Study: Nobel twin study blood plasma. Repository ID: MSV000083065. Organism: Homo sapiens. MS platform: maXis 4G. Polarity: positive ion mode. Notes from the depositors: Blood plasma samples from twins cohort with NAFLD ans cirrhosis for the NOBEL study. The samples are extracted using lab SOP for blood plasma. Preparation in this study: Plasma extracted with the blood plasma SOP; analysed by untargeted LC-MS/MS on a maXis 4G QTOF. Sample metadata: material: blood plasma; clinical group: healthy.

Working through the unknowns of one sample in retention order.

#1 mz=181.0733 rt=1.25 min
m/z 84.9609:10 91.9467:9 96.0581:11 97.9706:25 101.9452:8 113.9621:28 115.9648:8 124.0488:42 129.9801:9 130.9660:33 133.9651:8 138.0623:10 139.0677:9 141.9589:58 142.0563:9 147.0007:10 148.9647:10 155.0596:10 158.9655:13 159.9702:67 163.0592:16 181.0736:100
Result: Reads as inorganic or metal-containing ion. This scan alone may not settle the call. (p = 0.71)

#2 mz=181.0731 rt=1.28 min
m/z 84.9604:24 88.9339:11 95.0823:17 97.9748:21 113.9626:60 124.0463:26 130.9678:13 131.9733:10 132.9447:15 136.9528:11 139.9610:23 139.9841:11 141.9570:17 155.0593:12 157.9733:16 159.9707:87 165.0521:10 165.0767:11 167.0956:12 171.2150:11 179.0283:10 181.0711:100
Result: Reads as inorganic or metal-containing ion. This scan alone may not settle the call. (p = 0.77)

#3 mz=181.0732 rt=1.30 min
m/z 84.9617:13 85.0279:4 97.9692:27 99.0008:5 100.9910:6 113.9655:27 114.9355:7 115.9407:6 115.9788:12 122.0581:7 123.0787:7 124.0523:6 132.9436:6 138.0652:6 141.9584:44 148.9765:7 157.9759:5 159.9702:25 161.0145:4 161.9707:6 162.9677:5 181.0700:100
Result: Reads as inorganic or metal-containing ion. This scan alone may not settle the call. (p = 0.77)

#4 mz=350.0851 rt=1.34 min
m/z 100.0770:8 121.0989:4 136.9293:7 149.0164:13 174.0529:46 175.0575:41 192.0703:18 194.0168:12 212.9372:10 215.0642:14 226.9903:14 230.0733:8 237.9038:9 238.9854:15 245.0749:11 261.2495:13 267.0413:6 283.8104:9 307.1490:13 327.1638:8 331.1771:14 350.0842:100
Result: The ion is C14H17NNaO8+. This scan alone may not settle the call.

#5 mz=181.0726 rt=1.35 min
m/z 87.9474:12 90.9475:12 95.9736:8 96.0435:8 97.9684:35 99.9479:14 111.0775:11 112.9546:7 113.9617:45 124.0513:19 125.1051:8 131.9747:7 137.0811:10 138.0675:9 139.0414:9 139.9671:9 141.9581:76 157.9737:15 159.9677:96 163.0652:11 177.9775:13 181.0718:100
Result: Reads as inorganic or metal-containing ion. (p = 0.80)

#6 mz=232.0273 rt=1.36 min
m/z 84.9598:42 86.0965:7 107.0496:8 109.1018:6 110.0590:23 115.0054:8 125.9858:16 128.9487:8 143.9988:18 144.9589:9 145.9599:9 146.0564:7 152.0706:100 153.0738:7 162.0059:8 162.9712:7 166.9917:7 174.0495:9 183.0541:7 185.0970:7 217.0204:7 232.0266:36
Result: [M+H]+ of C8H9NO5S; best candidate, uncertain: Paracetamol sulfate, CC(=O)Nc1ccc(OS(=O)(=O)O)cc1. (p = 0.56).
Peak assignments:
107.0496: C7H7O+
110.0590: C6H8NO+
125.9858: CH4NO4S+
144.9589: C4HO4S+ (C4H9NO lost)
152.0706: C8H10NO2+ (SO3 lost)
232.0266: C8H10NO5S+ (precursor)
Candidates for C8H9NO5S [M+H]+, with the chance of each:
0.56 Paracetamol sulfate, CC(=O)Nc1ccc(OS(=O)(=O)O)cc1
0.11 (2-phenoxyacetyl)sulfamic acid, O=C(COc1ccccc1)NS(=O)(=O)O
0.33 other

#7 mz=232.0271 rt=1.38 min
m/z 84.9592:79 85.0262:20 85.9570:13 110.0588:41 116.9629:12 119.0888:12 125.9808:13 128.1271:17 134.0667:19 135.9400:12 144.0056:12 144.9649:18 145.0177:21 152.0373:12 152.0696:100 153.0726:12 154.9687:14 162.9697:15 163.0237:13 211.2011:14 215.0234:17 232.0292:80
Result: Neutral losses: SO3 to 152.0696.

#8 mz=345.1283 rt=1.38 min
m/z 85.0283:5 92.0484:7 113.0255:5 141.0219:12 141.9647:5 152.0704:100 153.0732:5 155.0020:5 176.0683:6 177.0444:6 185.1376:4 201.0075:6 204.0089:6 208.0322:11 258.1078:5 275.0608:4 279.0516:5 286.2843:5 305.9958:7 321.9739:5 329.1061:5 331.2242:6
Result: [M+NH4]+ of C14H17NO8; a weak lead is Acetaminophen glucuronide, CC(=O)Nc1ccc(OC2OC(C(=O)O)C(O)C(O)C2O)cc1 or something close to it. (p = 0.56).
Peak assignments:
85.0283: C4H5O2+
92.0484: C6H6N+
152.0704: C8H10NO2+
Candidates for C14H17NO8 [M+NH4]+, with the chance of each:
0.56 Acetaminophen glucuronide, CC(=O)Nc1ccc(OC2OC(C(=O)O)C(O)C(O)C2O)cc1
0.44 other

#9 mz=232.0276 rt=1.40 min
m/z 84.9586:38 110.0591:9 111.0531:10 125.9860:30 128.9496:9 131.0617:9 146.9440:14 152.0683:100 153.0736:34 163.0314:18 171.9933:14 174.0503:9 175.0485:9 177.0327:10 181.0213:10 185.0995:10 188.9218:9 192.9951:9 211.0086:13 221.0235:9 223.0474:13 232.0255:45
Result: Best ion formula, uncertain: C8H10NO5S+. Some main peaks are unassigned, so the spectrum may be mixed.

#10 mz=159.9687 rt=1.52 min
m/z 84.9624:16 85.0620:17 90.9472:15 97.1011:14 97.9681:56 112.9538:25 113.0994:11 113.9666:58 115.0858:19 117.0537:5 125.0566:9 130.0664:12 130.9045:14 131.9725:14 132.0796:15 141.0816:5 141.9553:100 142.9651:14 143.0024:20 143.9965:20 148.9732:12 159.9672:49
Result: Reads as inorganic or metal-containing ion. (p = 0.80)

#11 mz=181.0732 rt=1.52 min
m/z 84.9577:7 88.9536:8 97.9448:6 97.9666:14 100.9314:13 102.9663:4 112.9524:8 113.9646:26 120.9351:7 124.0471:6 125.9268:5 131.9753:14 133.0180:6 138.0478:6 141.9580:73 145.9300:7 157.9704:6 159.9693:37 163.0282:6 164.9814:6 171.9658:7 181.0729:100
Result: Reads as inorganic or metal-containing ion. (p = 0.80)

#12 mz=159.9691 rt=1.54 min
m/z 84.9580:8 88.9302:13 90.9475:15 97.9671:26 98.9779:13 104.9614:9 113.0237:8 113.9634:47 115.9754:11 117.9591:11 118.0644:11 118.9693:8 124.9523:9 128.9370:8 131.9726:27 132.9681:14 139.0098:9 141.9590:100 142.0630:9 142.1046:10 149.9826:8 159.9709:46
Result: Reads as inorganic or metal-containing ion. (p = 0.65)

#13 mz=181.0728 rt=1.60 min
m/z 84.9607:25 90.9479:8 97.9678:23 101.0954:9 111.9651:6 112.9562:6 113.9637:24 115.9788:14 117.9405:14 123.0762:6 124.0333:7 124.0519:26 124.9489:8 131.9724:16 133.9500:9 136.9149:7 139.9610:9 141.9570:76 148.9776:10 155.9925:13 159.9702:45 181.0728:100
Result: Reads as inorganic or metal-containing ion. (p = 0.80)

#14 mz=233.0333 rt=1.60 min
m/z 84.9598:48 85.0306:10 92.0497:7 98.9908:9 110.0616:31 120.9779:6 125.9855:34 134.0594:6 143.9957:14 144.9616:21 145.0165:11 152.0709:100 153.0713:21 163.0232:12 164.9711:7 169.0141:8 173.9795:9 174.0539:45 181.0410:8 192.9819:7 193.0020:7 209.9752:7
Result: Small ions: 152.0709 C8H10NO2+, 92.0497 C6H6N+.

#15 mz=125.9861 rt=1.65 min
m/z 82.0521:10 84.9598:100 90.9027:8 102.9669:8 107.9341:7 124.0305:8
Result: Probably not a sample metabolite as such: calcium adduct ion, CaC3H4NO2+. (p = 0.65)

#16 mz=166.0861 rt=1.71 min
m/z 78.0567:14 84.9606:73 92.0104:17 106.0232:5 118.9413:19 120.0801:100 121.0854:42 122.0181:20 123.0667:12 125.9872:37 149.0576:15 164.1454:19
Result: The ion is C9H12NO2+. This scan alone may not settle the call. Some main peaks are unassigned, so the spectrum may be mixed.

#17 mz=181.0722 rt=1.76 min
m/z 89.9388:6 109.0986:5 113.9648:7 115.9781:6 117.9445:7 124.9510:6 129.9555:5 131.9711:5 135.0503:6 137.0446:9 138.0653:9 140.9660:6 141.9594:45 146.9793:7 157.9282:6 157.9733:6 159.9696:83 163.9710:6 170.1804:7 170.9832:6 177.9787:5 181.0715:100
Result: Best ion formula, uncertain: C7H9N4O2+. This scan alone may not settle the call. Some main peaks are unassigned, so the spectrum may be mixed.

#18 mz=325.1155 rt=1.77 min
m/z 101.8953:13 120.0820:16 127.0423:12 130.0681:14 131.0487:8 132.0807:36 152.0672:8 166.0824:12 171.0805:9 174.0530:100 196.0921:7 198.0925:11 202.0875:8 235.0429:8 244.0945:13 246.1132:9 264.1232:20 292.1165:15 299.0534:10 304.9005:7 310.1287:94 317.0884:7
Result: Best ion formula, uncertain: C16H18N2NaO4+. (p = 0.55).
Peak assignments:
127.0423: C9H5N+•
131.0487: C9H7O+
132.0807: C9H10N+
152.0672: C6H11NNaO2+
171.0805: C12H11O+
174.0530: C8H9NNaO2+
244.0945: C12H15NNaO3+ (C4H3NO lost)

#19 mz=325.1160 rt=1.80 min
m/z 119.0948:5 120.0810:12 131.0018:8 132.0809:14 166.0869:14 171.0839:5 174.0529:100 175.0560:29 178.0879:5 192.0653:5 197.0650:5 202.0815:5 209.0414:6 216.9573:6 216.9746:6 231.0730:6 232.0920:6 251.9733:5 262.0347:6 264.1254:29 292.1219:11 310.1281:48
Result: Small ions: 132.0809 C9H10N+, 120.0810 C8H10N+.

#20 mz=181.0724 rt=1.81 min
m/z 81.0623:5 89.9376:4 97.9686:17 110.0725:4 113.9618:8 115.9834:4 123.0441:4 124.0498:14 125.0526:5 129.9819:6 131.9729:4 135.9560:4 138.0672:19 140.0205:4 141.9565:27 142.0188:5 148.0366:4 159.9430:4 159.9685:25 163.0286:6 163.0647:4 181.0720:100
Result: Best ion formula, uncertain: C7H9N4O2+. This scan alone may not settle the call.

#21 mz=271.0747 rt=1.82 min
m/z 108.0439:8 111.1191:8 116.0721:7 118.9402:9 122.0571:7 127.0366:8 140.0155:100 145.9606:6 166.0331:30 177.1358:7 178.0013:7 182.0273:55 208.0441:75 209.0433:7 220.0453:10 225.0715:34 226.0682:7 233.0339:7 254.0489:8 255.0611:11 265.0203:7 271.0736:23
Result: Best ion formula, uncertain: C11H15N2O4S+. May be an in-source fragment. (p = 0.66).
Peak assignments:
108.0439: C6H6NO+
140.0155: C6H6NOS+
182.0273: C8H8NO2S+ (C3H7NO2 lost)
271.0736: C11H15N2O4S+ (precursor)

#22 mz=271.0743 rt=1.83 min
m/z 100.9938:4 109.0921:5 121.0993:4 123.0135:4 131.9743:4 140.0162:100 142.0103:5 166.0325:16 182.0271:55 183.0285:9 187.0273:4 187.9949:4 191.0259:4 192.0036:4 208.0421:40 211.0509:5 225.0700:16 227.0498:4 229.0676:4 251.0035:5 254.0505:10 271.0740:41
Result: Best ion formula, uncertain: C11H15N2O4S+. May be an in-source fragment. (p = 0.67).
Peak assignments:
140.0162: C6H6NOS+
166.0325: C8H8NOS+
182.0271: C8H8NO2S+ (C3H7NO2 lost)
208.0421: C10H10NO2S+ (CH5NO2 lost)
271.0740: C11H15N2O4S+ (precursor)
